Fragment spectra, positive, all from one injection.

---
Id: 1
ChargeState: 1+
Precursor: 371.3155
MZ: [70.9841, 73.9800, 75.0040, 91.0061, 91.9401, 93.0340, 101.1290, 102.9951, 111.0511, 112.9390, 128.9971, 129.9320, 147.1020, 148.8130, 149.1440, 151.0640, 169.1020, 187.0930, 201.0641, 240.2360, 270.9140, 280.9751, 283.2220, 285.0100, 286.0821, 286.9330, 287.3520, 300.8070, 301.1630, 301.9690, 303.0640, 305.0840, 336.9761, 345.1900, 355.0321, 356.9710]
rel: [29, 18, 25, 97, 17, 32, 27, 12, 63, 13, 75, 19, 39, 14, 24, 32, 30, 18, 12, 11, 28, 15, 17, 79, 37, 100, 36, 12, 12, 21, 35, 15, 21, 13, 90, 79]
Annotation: Best ion formula, uncertain: C22H43O4+. Some main peaks are unassigned, so the spectrum may be mixed. Observed at 3.7 min.

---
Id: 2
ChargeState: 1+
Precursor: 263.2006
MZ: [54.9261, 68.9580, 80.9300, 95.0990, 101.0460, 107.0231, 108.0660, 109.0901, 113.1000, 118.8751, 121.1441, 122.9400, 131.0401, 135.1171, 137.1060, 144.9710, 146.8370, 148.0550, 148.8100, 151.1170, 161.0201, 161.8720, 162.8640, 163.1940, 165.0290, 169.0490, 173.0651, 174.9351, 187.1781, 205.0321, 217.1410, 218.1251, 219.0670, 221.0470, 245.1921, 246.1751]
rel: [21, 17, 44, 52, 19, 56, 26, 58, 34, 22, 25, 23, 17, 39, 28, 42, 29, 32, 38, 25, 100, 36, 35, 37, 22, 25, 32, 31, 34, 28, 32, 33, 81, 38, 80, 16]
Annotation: Best ion formula, uncertain: C17H27O2+. Some main peaks are unassigned, so the spectrum may be mixed. Observed at 3.7 min.

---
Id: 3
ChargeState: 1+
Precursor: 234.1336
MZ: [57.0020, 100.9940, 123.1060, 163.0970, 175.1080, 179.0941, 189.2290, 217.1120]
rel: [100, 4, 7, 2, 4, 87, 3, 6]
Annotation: Best ion formula, uncertain: C10H20NO5+. Another ion of the same compound would help confirm this. Some main peaks are unassigned, so the spectrum may be mixed. Observed at 3.7 min.

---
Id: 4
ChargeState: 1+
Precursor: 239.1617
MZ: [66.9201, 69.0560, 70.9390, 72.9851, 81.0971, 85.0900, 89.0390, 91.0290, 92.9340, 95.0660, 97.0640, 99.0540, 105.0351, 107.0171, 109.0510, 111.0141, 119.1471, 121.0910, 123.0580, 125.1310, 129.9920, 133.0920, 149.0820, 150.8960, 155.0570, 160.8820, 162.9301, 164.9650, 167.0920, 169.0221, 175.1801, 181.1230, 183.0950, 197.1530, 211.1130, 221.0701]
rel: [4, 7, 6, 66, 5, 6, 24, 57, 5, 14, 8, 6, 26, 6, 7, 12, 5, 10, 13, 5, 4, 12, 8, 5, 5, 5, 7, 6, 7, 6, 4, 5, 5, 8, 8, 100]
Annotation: No formula scored well. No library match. Observed at 3.7 min.

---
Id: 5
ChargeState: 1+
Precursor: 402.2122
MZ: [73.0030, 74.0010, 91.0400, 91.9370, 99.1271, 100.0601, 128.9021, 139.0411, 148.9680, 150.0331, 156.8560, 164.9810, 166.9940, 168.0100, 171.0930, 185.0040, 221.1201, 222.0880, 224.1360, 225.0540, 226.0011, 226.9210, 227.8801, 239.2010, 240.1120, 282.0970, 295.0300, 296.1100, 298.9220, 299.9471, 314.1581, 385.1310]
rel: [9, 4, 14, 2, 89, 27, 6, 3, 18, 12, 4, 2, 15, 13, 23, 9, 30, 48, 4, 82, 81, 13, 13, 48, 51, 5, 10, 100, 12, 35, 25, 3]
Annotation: Reads as siloxane background ion. A better scan would help confirm this. Estimated probability 0.93. Observed at 3.7 min.

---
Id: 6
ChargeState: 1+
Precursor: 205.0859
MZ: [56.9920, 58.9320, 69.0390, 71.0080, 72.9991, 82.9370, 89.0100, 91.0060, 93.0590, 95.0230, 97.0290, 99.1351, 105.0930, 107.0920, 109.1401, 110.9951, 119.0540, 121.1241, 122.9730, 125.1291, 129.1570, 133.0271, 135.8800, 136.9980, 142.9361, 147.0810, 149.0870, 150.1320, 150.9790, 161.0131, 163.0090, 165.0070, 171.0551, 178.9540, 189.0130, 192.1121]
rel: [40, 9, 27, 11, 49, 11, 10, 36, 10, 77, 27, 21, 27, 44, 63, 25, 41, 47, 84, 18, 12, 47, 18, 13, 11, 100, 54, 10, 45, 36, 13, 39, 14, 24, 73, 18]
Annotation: Losses from the precursor: SO3 to 125.1291. No formula scored well. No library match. Observed at 3.7 min.

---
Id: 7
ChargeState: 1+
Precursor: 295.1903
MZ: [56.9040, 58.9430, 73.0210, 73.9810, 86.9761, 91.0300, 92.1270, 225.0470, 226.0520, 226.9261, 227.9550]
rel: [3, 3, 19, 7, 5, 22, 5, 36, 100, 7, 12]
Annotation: Reads as siloxane background ion. A better scan would help confirm this. Estimated probability 0.93. Observed at 3.7 min.

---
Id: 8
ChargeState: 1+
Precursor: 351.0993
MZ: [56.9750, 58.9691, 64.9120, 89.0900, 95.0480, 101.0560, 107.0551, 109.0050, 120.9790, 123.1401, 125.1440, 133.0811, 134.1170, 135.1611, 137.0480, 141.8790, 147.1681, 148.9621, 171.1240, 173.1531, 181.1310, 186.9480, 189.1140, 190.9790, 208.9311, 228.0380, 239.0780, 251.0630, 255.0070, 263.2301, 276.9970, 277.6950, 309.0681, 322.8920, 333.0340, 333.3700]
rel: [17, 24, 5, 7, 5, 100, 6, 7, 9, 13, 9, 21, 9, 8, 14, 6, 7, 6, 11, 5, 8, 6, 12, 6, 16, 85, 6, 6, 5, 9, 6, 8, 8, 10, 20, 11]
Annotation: No formula scored well. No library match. Observed at 3.7 min.

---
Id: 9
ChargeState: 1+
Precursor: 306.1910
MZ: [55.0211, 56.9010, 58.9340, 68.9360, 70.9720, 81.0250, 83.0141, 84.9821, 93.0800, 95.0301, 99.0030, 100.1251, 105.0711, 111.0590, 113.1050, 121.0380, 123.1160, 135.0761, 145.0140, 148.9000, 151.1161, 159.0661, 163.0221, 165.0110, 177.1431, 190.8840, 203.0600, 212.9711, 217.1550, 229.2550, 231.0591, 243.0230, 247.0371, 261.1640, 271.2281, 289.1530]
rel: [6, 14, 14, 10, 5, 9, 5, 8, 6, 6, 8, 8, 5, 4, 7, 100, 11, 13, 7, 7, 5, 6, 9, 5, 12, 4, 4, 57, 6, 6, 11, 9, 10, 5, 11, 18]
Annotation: No formula scored well. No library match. Observed at 3.7 min.

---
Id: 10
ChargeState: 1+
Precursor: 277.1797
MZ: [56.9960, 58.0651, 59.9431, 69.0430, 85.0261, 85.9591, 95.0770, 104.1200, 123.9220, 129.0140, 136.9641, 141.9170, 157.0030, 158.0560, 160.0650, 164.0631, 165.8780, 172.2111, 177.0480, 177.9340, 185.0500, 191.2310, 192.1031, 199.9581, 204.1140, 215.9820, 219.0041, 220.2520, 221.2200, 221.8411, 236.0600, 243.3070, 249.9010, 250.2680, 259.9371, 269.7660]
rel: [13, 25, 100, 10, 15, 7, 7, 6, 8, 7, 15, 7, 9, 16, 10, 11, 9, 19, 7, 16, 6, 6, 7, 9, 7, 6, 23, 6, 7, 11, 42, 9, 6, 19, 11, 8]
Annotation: Best ion formula, uncertain: C17H25O3+. Another ion of the same compound would help confirm this. Some main peaks are unassigned, so the spectrum may be mixed. Observed at 3.7 min.

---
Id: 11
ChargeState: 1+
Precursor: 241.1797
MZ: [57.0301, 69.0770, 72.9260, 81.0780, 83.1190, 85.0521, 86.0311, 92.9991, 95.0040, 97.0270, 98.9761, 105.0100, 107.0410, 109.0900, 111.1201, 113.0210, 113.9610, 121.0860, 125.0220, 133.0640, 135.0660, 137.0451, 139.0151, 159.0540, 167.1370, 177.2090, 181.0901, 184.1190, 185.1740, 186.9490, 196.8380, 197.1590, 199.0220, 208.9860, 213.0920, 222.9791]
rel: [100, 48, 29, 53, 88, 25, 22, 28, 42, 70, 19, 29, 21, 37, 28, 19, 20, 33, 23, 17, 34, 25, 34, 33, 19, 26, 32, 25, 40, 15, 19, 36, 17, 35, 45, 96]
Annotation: No formula scored well. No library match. Observed at 3.7 min.

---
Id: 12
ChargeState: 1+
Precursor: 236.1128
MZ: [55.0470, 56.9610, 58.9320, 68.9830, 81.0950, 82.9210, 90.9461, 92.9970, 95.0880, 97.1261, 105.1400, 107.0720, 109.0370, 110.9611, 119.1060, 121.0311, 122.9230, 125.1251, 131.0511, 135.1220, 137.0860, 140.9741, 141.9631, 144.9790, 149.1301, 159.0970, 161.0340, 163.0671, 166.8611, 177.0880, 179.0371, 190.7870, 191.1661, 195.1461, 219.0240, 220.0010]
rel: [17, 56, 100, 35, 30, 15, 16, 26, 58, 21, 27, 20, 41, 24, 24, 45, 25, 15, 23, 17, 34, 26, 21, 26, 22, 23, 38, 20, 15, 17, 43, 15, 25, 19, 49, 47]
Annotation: No formula scored well. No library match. Observed at 3.7 min.

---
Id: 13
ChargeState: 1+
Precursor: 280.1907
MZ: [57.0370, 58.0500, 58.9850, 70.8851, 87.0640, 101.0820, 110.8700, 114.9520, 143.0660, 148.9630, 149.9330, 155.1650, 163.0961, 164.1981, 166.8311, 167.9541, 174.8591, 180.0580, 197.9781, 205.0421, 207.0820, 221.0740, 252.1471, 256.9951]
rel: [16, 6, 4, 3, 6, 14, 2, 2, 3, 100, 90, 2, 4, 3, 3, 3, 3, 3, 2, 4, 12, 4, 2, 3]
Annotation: Best ion formula, uncertain: C16H26NO3+. Some main peaks are unassigned, so the spectrum may be mixed. Observed at 3.7 min.

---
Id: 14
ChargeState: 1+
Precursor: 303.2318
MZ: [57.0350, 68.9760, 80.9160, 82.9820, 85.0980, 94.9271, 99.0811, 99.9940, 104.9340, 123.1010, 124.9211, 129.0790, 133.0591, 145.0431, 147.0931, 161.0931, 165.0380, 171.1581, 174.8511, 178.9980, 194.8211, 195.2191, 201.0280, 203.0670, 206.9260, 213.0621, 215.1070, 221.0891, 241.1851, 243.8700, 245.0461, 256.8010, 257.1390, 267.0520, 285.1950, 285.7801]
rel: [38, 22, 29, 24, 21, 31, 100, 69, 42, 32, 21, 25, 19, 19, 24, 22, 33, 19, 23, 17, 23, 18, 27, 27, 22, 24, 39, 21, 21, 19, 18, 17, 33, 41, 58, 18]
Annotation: Best ion formula, uncertain: C20H31O2+. Observed at 3.7 min.

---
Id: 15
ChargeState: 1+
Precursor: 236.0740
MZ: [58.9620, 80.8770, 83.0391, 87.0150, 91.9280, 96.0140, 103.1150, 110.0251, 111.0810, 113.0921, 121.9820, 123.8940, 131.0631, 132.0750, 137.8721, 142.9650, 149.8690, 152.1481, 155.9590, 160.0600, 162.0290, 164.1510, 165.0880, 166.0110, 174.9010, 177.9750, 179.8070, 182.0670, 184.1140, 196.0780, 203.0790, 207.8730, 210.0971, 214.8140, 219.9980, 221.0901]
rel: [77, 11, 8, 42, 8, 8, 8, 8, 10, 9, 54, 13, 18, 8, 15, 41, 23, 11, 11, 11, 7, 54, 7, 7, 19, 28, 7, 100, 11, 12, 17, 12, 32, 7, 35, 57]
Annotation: Best ion formula, uncertain: C12H14NO2S+. Some main peaks are unassigned, so the spectrum may be mixed. Observed at 3.7 min.

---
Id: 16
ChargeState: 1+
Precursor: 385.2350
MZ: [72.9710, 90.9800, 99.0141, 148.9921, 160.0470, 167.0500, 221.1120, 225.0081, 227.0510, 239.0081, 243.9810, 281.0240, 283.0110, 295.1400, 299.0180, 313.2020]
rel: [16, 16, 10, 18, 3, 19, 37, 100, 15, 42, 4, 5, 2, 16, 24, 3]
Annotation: The ion is C22H34NaO4+. Another ion of the same compound would help confirm this. Some main peaks are unassigned, so the spectrum may be mixed. Observed at 3.7 min.

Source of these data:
Organism: Homo sapiens
Instrument: Orbitrap Eclipse
Study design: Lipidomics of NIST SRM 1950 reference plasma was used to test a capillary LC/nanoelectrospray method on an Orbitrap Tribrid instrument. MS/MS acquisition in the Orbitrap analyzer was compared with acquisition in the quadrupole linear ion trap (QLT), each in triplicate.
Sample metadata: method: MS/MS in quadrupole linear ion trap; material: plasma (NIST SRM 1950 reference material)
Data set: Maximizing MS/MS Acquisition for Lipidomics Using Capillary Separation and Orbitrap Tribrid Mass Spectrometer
